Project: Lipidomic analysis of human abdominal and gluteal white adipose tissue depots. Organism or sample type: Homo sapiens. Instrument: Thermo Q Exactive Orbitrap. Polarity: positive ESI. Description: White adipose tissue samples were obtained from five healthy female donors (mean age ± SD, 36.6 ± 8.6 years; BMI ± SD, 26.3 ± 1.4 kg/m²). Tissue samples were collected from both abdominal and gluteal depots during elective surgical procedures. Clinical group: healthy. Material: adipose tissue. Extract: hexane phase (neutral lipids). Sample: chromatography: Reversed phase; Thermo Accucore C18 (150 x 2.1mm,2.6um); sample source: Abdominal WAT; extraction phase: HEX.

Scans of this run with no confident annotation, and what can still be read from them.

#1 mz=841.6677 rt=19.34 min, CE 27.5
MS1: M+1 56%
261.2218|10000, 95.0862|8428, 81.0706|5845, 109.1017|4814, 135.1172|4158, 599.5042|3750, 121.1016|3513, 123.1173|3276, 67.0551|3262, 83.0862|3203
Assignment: Best ion formula, uncertain: C51H94KO6+.
Peak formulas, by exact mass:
  67.0551 C5H7+
  81.0706 C6H9+
  83.0862 C6H11+
  95.0862 C7H11+
  109.1017 C8H13+
  261.2218 C18H29O+
  599.5042 C39H67O4+

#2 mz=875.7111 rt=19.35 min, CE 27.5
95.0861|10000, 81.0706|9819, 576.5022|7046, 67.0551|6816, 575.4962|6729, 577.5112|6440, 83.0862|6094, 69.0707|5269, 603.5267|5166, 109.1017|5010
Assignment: Best ion formula, uncertain: C55H96NaO6+. The spectrum may be mixed.
Peak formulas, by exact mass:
  67.0551 C5H7+
  69.0707 C5H9+
  81.0706 C6H9+
  83.0862 C6H11+
  95.0861 C7H11+
  109.1017 C8H13+

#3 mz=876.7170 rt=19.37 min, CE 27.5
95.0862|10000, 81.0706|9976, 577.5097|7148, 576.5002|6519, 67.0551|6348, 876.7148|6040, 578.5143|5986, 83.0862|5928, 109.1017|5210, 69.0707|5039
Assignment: Best ion formula, uncertain: C55H96NaO6+. The spectrum may be mixed.

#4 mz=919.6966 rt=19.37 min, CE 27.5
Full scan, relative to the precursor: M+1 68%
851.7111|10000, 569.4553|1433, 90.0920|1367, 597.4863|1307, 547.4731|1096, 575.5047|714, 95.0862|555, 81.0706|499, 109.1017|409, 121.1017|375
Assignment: Low-mass fragments fit 95.0862 C7H11+, 90.0920 C4H12NO+. No formula scored well. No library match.

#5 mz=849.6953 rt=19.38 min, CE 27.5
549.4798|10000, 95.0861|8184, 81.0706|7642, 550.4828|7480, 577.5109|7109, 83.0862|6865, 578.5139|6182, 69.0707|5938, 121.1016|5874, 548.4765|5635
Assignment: Composition C53H94NaO6+; not identified further. Another ion of the same compound would help confirm this. The spectrum may be mixed.

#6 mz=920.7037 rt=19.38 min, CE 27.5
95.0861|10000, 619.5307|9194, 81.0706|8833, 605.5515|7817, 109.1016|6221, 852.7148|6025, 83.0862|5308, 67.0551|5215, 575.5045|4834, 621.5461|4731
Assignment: Low-mass fragments fit 109.1016 C8H13+, 95.0861 C7H11+, 83.0862 C6H11+, 81.0706 C6H9+, 67.0551 C5H7+. No formula scored well. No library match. The spectrum may be mixed.

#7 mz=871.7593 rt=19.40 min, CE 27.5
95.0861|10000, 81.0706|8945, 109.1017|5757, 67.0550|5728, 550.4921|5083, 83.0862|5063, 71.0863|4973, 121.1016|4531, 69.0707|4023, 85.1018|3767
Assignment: Best ion formula, uncertain: C55H100NO6+.

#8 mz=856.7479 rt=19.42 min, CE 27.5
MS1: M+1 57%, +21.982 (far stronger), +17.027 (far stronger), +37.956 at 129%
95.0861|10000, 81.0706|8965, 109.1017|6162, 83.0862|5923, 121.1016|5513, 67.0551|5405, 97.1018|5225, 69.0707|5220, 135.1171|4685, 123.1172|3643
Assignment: Low-mass fragments fit 109.1017 C8H13+, 97.1018 C7H13+, 95.0861 C7H11+, 83.0862 C6H11+, 81.0706 C6H9+, 69.0707 C5H9+, 67.0551 C5H7+. No formula scored well. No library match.

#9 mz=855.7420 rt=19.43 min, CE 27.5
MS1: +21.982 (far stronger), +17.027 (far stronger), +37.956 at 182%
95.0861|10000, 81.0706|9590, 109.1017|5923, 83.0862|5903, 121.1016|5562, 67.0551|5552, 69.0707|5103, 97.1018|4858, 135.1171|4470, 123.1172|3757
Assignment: Low-mass fragments fit 109.1017 C8H13+, 97.1018 C7H13+, 95.0861 C7H11+, 83.0862 C6H11+, 81.0706 C6H9+, 69.0707 C5H9+, 67.0551 C5H7+. No formula scored well. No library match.

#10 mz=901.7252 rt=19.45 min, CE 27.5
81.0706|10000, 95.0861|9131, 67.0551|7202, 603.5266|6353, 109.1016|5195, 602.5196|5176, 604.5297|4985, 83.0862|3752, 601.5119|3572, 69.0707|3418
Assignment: Best ion formula, uncertain: C57H98NaO6+. The spectrum may be mixed.
Peak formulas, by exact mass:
  67.0551 C5H7+
  69.0707 C5H9+
  81.0706 C6H9+
  83.0862 C6H11+
  95.0861 C7H11+
  109.1016 C8H13+

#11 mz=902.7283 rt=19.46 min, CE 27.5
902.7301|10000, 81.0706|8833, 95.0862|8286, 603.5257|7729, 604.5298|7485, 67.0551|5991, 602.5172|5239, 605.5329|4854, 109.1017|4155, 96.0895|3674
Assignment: Best ion formula, uncertain: C57H98NaO6+. The spectrum may be mixed.

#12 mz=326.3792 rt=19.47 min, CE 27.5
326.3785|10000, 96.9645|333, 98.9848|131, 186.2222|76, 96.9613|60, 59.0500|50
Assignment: Composition C22H48N+; not identified further. A better scan would help confirm this.

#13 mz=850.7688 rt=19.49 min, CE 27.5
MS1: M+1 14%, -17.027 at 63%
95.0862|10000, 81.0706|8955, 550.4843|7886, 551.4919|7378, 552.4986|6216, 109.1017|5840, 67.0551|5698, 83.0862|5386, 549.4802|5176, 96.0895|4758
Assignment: Low-mass fragments fit 109.1017 C8H13+, 95.0862 C7H11+, 83.0862 C6H11+, 81.0706 C6H9+, 67.0551 C5H7+. No formula scored well. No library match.

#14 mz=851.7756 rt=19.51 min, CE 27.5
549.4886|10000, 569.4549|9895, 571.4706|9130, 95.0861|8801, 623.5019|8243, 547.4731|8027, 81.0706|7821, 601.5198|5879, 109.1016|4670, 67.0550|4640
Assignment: Low-mass fragments fit 109.1016 C8H13+, 95.0861 C7H11+, 81.0706 C6H9+, 67.0550 C5H7+. No formula scored well. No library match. The spectrum may be mixed.

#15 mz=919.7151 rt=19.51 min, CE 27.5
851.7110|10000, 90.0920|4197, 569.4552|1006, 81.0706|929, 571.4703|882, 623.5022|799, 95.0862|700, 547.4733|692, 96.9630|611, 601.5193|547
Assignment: Composition C57H100KO6+; not identified further. Another ion of the same compound would help confirm this.
